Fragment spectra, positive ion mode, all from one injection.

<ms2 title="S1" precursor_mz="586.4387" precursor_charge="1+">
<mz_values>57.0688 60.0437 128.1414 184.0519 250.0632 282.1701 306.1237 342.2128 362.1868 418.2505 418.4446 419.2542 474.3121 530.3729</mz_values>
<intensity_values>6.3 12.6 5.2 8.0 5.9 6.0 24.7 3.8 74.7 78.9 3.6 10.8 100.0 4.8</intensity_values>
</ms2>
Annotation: Likely formula C36H60NO3P ([M+H]+, ion C36H61NO3P+). Likely class: Benzene and substituted derivatives. A better scan would help confirm this. Confidence 0.77. Retention time: 10.8 min.
Peak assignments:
57.0688 C4H9+
128.1414 C8H18N+
362.1868 C20H29NO3P+
418.2505 C24H37NO3P+
474.3121 C28H45NO3P+
530.3729 C32H53NO3P+ (C4H8 lost)
Possible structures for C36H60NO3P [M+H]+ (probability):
CCCCN(CCCC)P(=O)(Oc1ccc(C(C)(C)C)cc1C(C)(C)C)Oc1ccc(C(C)(C)C)cc1C(C)(C)C (in silico), p=0.09
CC(C)(C)c1cc(C(C)(C)C)c(OP(N)(=O)Oc2c(C(C)(C)C)cc(C(C)(C)C)cc2C(C)(C)C)c(C(C)(C)C)c1 (in silico), p=0.03
other, p=0.88

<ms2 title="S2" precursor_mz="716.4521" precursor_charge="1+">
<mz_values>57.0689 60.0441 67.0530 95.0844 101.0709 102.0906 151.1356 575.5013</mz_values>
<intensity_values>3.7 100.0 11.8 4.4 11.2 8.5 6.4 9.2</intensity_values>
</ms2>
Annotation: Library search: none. No formula scored well. Low-mass fragments fit 101.0709 C4H9N2O+, 60.0441 C2H6NO+. Retention time: 10.8 min.

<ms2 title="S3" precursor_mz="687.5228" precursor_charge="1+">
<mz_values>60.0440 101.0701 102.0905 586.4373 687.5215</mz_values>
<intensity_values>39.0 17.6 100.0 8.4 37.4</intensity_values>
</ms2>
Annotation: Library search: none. No formula scored well. Low-mass fragments fit 101.0701 C4H9N2O+, 60.0440 C2H6NO+. Retention time: 10.8 min.

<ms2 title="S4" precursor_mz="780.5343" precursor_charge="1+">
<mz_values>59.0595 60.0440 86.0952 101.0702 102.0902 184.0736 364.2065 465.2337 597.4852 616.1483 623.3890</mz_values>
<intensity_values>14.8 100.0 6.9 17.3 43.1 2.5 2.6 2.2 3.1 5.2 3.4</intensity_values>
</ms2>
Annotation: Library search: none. No formula scored well. Low-mass fragments fit 101.0702 C4H9N2O+, 86.0952 C5H12N+, 60.0440 C2H6NO+, 59.0595 C2H7N2+. Retention time: 10.9 min.

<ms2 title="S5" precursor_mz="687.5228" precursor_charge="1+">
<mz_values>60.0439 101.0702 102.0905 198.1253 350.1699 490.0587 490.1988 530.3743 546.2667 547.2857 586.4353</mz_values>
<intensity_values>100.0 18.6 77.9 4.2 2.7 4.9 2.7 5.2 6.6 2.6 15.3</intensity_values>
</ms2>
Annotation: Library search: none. No formula scored well. Low-mass fragments fit 101.0702 C4H9N2O+, 60.0439 C2H6NO+. Retention time: 10.9 min.

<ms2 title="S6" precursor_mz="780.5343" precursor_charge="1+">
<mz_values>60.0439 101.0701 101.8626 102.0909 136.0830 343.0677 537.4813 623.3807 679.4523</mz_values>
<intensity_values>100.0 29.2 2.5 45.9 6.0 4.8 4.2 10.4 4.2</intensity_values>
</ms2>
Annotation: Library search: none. No formula scored well. Low-mass fragments fit 101.0701 C4H9N2O+, 60.0439 C2H6NO+. Retention time: 10.9 min.

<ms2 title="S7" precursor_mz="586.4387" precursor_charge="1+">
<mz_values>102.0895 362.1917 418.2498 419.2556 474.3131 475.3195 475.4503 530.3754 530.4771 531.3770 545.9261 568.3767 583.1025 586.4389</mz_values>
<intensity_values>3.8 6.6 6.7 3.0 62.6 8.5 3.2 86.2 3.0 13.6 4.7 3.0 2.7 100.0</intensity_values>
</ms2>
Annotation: Likely formula C36H60NO3P ([M+H]+, ion C36H61NO3P+). Likely class: Benzene and substituted derivatives. A better scan would help confirm this. Confidence 0.77. Retention time: 10.8 min.
Peak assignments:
418.2498 C24H37NO3P+
474.3131 C28H45NO3P+
530.3754 C32H53NO3P+ (C4H8 lost)
586.4389 precursor
Possible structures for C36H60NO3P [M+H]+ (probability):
CCCCN(CCCC)P(=O)(Oc1ccc(C(C)(C)C)cc1C(C)(C)C)Oc1ccc(C(C)(C)C)cc1C(C)(C)C (in silico), p=0.09
CC(C)(C)c1cc(C(C)(C)C)c(OP(N)(=O)Oc2c(C(C)(C)C)cc(C(C)(C)C)cc2C(C)(C)C)c(C(C)(C)C)c1 (in silico), p=0.03
other, p=0.88

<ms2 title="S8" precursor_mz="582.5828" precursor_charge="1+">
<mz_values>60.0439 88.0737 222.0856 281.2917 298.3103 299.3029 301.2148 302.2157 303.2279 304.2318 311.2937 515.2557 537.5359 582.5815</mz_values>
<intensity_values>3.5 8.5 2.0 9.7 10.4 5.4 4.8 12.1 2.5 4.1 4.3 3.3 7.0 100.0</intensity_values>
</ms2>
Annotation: The ion is C37H76NO3+. A better scan would help confirm this. Retention time: 10.8 min.

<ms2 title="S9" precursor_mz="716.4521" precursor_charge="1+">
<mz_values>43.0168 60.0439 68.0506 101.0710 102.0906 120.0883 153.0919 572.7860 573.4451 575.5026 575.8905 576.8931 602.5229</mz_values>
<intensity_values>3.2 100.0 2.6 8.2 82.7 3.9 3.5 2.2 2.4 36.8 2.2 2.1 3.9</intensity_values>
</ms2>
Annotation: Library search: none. No formula scored well. Low-mass fragments fit 101.0710 C4H9N2O+, 60.0439 C2H6NO+. Retention time: 10.8 min.

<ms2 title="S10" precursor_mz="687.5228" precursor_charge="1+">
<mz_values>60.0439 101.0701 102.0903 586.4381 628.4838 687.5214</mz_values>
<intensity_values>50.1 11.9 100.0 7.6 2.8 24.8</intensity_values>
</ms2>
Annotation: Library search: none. No formula scored well. Low-mass fragments fit 101.0701 C4H9N2O+, 60.0439 C2H6NO+. Retention time: 10.8 min.

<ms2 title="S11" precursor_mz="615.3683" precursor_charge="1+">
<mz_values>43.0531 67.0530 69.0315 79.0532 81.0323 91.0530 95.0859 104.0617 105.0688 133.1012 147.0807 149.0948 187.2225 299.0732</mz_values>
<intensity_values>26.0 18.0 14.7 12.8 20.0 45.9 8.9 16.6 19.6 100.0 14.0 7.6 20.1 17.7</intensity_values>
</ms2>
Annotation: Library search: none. No formula scored well. Low-mass fragments fit 133.1012 C10H13+, 95.0859 C7H11+, 43.0531 C3H7+. Retention time: 10.8 min.

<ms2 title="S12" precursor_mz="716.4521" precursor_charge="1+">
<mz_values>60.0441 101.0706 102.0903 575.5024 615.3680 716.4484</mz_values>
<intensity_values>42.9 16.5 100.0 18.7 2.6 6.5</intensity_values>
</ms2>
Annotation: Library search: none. No formula scored well. Low-mass fragments fit 101.0706 C4H9N2O+, 60.0441 C2H6NO+. Retention time: 10.8 min.

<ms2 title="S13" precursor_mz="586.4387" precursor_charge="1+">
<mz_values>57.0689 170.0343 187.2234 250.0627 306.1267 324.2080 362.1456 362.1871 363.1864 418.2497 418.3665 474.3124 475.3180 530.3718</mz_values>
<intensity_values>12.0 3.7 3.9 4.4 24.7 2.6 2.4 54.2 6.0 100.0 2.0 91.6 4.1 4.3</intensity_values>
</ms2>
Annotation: Likely formula C36H60NO3P ([M+H]+, ion C36H61NO3P+). Likely class: Benzene and substituted derivatives. Confidence 0.81. Retention time: 10.8 min.
Peak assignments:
57.0689 C4H9+
362.1871 C20H29NO3P+
418.2497 C24H37NO3P+
474.3124 C28H45NO3P+
530.3718 C32H53NO3P+ (C4H8 lost)
Possible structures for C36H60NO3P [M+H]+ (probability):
CCCCN(CCCC)P(=O)(Oc1ccc(C(C)(C)C)cc1C(C)(C)C)Oc1ccc(C(C)(C)C)cc1C(C)(C)C (in silico), p=0.11
CC(C)(C)c1cc(C(C)(C)C)c(OP(N)(=O)Oc2c(C(C)(C)C)cc(C(C)(C)C)cc2C(C)(C)C)c(C(C)(C)C)c1 (in silico), p=0.03
other, p=0.86

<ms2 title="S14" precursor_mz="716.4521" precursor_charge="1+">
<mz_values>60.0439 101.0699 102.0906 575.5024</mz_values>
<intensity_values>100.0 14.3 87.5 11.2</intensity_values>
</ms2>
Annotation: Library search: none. No formula scored well. Low-mass fragments fit 101.0699 C4H9N2O+, 60.0439 C2H6NO+. Retention time: 10.7 min.

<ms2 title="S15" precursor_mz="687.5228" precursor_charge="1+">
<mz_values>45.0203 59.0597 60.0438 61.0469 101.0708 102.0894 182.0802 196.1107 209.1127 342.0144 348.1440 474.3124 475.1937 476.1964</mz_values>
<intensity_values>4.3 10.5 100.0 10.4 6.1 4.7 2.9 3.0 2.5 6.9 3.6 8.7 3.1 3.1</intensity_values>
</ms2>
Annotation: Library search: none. No formula scored well. Low-mass fragments fit 101.0708 C4H9N2O+, 60.0438 C2H6NO+, 59.0597 C2H7N2+. Retention time: 10.9 min.

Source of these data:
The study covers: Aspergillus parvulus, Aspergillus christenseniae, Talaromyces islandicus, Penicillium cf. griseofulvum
MS platform: 6545 Q-TOF LC/MS
Project: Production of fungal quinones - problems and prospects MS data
